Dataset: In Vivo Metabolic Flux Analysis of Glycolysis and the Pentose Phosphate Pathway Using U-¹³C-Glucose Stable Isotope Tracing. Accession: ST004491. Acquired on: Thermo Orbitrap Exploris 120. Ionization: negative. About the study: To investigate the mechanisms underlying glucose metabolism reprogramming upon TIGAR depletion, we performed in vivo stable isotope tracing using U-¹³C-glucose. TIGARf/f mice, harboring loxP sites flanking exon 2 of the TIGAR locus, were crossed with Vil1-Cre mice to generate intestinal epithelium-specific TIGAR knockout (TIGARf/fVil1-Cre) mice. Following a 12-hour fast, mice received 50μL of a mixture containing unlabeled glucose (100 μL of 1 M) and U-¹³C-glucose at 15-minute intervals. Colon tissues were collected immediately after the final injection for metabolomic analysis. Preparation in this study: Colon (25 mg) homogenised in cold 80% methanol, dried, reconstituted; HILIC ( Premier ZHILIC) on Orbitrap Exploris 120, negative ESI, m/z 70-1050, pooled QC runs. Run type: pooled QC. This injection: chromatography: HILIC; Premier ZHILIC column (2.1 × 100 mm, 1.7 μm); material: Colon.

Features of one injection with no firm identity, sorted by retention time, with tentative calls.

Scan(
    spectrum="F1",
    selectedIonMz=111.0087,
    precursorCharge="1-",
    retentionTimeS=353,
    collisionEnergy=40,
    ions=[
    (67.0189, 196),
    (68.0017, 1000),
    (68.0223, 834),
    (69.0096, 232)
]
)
Tentative composition C5H3O3-. Some main peaks are unassigned, so the spectrum may be mixed.

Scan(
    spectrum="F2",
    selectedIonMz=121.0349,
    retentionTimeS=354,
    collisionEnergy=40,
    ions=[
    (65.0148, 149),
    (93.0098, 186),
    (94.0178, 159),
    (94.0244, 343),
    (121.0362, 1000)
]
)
Tentative composition C4H2N5-. What was isolated is the M+1 isotope of that ion. The spectrum may be mixed.

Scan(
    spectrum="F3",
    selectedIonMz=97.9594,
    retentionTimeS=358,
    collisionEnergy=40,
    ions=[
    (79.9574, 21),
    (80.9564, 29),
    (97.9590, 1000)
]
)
Reads as inorganic or metal-containing ion. Confidence 0.80.

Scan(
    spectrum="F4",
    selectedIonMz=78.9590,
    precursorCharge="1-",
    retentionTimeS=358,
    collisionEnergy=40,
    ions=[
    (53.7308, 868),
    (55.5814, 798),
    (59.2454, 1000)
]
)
Tentative composition O3P-. Possibly formed in the source. Some main peaks are unassigned, so the spectrum may be mixed.

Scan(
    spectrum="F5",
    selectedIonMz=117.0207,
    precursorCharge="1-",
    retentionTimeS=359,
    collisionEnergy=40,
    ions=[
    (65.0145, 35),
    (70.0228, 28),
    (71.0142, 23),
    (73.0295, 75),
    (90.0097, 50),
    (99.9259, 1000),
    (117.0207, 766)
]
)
The ion is C5HN4-. Possibly formed in the source. The spectrum may be mixed.

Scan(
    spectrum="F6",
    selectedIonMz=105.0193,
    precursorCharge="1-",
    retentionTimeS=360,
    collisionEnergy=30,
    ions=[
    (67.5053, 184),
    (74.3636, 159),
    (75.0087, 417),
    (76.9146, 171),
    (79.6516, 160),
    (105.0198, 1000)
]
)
The ion is C3H5O4-. A better scan would help confirm this.

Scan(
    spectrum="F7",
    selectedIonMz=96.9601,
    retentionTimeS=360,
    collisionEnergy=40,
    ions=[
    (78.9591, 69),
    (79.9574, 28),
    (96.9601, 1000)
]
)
The ion is HO4S-. Possibly formed in the source.

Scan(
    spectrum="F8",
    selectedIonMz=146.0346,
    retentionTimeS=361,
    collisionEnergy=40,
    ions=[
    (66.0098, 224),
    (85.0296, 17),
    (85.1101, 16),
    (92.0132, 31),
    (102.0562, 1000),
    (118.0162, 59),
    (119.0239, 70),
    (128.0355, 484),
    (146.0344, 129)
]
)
No annotation. The spectrum may be mixed.

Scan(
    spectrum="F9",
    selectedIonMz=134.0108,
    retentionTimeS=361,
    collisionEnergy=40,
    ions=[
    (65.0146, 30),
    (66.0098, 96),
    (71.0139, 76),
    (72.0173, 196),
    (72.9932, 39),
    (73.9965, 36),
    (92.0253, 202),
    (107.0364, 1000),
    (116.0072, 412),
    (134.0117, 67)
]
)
Low-mass fragments fit 71.0139 C3H3O2-. The spectrum may be mixed.

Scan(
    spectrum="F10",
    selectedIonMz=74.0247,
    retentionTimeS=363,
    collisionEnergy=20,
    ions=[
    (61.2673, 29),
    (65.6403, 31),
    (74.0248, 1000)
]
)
Tentative composition C2H4NO2-. A better scan would help confirm this.

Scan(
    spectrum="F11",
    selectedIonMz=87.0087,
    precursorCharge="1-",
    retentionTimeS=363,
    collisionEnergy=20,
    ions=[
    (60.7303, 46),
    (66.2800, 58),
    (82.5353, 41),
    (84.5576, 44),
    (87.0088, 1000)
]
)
Tentative composition C3H3O3-. Another ion of the same compound would help confirm this.

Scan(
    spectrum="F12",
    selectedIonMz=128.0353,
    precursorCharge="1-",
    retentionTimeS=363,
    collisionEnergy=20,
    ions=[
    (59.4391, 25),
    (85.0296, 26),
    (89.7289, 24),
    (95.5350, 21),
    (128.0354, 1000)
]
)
The ion is C5H6NO3-. A better scan would help confirm this.

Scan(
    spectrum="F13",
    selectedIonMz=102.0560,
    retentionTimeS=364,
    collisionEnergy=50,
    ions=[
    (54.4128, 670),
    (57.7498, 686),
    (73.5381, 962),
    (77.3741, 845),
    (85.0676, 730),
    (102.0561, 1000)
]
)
Tentative composition C4H8NO2-. Possibly formed in the source. Some main peaks are unassigned, so the spectrum may be mixed.

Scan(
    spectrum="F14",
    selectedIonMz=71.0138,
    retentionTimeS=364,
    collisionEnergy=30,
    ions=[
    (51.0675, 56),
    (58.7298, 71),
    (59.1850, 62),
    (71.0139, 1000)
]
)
Tentative composition C3H3O2-. A better scan would help confirm this.

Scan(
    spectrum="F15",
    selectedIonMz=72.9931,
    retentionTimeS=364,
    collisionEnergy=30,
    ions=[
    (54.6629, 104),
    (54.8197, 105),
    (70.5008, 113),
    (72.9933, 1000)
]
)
The ion is C2HO3-. Another ion of the same compound would help confirm this. The spectrum may be mixed.

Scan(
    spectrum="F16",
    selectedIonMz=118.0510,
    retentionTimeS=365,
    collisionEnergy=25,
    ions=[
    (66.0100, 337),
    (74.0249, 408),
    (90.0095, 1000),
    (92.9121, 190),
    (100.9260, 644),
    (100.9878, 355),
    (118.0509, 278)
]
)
The ion is C4H8NO3-. The spectrum may be mixed.

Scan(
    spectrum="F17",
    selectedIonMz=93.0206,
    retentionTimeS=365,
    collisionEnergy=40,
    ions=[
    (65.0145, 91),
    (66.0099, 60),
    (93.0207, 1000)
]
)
C3HN4-; most likely C3H2N4 as [M-H]-. No structure assigned.

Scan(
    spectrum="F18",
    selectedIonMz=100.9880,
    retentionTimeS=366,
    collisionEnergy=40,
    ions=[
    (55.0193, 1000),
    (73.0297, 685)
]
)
Tentative composition C3HO4-. A better scan would help confirm this. The spectrum may be mixed.

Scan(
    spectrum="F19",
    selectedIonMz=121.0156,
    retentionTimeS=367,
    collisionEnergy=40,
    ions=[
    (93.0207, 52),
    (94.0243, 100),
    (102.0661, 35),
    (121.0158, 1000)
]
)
Tentative composition C4HN4O-. A better scan would help confirm this.

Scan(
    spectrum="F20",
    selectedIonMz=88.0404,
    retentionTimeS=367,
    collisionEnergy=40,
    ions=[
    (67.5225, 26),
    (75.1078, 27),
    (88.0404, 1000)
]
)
Tentative composition C3H6NO2-. A better scan would help confirm this.

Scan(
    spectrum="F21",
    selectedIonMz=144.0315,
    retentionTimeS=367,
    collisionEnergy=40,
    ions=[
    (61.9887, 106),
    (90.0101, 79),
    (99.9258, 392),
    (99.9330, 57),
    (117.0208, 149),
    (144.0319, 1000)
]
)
Tentative composition C6H2N5-.

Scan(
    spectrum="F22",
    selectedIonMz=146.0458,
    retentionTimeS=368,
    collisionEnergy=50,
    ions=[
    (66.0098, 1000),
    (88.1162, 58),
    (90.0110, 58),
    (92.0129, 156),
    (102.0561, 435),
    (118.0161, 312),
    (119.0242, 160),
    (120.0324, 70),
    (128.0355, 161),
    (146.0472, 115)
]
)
The ion is C5H8NO4-. The spectrum may be mixed.

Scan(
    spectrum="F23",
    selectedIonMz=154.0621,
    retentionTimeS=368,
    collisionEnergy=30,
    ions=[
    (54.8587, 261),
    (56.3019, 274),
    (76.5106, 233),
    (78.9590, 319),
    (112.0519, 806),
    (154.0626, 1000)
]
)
The ion is C6H8N3O2-.

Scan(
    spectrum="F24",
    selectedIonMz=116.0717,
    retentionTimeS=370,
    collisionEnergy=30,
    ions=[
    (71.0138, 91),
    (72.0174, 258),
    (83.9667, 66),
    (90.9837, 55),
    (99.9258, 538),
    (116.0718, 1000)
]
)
Tentative composition C5H10NO2-. The spectrum may be mixed.

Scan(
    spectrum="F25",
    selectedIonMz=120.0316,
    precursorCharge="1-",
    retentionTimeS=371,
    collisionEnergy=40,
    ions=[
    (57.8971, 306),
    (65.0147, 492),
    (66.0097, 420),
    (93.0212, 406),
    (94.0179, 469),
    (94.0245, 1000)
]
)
C4H2N5-; most likely C4H3N5 as [M-H]-. No structure assigned. Some main peaks are unassigned, so the spectrum may be mixed.
